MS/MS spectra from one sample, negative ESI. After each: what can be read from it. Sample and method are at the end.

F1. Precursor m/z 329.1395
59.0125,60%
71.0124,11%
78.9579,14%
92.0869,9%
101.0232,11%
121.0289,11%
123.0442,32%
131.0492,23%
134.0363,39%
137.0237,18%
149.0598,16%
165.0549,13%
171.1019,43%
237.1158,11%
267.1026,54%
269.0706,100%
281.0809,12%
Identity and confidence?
Tentative composition C19H21O5-. CE 27.5.

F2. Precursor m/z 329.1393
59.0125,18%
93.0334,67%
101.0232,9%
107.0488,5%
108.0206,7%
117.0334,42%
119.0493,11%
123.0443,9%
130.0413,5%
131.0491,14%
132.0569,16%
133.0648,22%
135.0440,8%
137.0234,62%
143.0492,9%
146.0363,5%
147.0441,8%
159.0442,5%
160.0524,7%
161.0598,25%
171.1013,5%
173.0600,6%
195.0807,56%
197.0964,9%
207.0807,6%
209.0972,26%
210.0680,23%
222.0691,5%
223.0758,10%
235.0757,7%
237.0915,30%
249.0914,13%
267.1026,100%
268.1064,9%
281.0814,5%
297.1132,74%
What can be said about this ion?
Likely formula C19H22O5 ([M-H]-, ion C19H21O5-). CE 27.5.

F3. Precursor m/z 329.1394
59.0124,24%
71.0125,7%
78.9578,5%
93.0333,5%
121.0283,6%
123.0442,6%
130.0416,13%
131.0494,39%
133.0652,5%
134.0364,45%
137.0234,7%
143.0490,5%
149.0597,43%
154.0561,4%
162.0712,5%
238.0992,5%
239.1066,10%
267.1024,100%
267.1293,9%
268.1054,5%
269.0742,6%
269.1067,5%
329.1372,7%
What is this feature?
Likely formula C19H22O5 ([M-H]-, ion C19H21O5-). CE 27.5.

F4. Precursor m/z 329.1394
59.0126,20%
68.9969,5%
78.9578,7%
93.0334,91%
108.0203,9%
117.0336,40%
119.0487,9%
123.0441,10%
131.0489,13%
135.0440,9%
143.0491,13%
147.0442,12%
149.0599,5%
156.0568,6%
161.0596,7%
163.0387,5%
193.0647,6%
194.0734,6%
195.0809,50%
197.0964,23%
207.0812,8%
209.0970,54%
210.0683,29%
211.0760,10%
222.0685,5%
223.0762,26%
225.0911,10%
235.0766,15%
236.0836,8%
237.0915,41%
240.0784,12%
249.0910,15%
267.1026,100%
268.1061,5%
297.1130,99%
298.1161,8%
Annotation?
Likely formula C19H22O5 ([M-H]-, ion C19H21O5-). CE 27.5.

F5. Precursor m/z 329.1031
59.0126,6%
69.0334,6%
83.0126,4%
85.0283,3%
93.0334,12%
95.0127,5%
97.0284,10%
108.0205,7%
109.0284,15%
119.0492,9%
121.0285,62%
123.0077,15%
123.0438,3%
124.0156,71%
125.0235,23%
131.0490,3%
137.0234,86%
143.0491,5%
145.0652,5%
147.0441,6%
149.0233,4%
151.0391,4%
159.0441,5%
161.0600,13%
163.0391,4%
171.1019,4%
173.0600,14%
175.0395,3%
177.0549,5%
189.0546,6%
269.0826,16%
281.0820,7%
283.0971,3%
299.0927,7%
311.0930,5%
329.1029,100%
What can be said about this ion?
Composition C18H17O6-; not identified further. CE 27.5.

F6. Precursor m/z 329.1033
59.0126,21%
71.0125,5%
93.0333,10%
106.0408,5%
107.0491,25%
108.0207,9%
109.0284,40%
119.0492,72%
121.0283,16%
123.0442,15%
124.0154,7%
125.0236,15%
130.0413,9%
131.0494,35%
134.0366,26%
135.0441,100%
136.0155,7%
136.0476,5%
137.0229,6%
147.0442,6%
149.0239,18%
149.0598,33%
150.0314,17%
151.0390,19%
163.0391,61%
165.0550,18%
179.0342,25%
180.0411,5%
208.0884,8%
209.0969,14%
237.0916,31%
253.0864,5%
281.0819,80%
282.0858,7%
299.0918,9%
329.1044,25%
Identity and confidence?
Likely formula C18H18O6 ([M-H]-, ion C18H17O6-). CE 27.5.

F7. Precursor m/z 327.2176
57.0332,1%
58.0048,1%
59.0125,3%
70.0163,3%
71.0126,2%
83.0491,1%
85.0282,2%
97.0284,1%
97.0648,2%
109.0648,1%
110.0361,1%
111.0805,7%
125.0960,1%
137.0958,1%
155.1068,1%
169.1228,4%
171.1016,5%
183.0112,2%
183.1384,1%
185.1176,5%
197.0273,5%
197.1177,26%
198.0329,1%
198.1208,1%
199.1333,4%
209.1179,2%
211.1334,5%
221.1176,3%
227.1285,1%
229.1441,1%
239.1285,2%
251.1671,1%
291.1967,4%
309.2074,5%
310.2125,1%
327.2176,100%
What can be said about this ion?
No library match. No formula scored well. Precursor loses H2O to 309.2074, 2 H2O to 291.1967. CE 27.5.

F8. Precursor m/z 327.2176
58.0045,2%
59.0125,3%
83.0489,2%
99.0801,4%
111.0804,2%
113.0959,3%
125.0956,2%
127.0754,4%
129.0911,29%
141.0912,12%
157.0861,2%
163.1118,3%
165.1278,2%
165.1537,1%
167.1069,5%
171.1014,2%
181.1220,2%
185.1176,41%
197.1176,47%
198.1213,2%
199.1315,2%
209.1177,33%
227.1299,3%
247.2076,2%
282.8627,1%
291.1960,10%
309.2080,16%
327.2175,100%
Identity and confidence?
Tentative composition C18H31O5-. This spectrum alone may not be enough to confirm it. CE 27.5.

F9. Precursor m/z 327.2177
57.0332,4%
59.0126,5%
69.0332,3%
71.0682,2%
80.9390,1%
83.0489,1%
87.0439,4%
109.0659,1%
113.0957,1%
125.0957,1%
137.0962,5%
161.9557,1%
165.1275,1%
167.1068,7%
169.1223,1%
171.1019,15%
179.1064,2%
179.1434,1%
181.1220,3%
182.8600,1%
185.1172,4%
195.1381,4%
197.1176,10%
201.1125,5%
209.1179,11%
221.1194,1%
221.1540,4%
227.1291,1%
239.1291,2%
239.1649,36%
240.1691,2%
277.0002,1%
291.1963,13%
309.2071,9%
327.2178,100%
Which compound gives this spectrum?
Tentative composition C18H31O5-. This spectrum alone may not be enough to confirm it. CE 27.5.

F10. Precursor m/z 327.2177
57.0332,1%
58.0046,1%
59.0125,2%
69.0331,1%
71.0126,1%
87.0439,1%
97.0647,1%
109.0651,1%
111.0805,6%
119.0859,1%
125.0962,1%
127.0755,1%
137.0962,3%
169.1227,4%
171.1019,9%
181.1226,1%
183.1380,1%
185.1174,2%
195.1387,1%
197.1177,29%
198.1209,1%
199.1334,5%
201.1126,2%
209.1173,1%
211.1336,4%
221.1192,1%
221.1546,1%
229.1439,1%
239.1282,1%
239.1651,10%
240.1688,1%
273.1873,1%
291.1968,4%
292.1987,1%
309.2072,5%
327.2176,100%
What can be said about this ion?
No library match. No formula scored well. Precursor loses H2O to 309.2072, 2 H2O to 291.1968. CE 27.5.

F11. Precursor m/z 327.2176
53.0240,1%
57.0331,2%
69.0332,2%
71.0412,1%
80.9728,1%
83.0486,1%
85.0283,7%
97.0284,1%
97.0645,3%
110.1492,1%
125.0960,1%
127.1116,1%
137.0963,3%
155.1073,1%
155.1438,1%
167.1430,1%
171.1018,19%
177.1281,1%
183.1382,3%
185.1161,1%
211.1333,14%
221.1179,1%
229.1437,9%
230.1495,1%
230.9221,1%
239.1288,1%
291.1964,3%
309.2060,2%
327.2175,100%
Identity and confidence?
Tentative composition C18H31O5-. This spectrum alone may not be enough to confirm it. CE 27.5.

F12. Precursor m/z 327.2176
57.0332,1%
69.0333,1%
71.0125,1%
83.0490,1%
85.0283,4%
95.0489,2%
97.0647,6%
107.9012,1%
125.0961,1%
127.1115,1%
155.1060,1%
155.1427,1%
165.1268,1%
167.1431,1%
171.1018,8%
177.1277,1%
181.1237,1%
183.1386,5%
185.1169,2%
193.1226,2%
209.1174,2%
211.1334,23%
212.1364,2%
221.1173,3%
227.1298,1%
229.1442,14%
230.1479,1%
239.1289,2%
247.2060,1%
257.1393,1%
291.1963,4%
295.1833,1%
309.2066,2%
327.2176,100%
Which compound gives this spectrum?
Tentative composition C18H31O5-. This spectrum alone may not be enough to confirm it. CE 27.5.

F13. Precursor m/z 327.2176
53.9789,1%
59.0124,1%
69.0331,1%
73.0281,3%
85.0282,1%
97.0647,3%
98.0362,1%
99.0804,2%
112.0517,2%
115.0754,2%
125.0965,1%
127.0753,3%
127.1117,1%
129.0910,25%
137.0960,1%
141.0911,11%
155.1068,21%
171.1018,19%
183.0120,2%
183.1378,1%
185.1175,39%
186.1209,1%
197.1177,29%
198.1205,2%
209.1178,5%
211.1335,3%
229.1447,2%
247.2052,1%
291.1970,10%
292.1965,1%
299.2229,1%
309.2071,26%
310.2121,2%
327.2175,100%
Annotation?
Tentative composition C18H31O5-. This spectrum alone may not be enough to confirm it. CE 27.5.

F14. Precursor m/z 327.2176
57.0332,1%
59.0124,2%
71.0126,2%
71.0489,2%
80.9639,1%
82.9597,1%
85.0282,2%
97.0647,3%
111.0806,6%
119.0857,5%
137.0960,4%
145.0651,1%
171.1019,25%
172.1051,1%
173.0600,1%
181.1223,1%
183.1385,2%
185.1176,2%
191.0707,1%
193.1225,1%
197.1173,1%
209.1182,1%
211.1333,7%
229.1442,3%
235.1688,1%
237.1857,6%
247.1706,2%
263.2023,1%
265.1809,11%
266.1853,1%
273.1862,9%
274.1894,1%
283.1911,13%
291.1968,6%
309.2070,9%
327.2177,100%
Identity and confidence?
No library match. No formula scored well. Precursor loses H2O to 309.2070, 2 H2O to 291.1968, 3 H2O to 273.1862. CE 27.5.

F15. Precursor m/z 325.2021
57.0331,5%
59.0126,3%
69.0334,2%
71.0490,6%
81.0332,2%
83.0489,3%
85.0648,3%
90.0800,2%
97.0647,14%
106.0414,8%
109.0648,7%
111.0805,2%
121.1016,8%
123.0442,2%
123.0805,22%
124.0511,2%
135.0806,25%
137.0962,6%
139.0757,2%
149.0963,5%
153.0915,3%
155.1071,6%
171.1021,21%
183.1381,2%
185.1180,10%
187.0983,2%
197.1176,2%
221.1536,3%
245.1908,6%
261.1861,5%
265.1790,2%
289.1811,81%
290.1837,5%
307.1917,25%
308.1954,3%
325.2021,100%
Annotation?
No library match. No formula scored well. Precursor loses H2O to 307.1917, 2 H2O to 289.1811. Fragments with one fitting formula: 106.0414 C5H4N3-. CE 27.5.

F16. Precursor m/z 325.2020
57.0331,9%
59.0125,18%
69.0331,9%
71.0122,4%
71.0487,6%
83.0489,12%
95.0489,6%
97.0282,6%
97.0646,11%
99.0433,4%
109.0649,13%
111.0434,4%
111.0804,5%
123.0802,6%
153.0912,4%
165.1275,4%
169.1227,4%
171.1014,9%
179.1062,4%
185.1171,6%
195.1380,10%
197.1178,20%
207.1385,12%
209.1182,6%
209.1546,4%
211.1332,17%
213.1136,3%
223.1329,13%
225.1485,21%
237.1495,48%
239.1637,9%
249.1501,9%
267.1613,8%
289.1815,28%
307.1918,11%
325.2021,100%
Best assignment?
Tentative composition C18H29O5-. This spectrum alone may not be enough to confirm it. CE 27.5.

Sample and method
Species named by the depositors: Cucurbita moschata
MS platform: Q Exactive
Data set: Reference metabolome of Cucurbita moschata, several tissues, redundant spectra removed
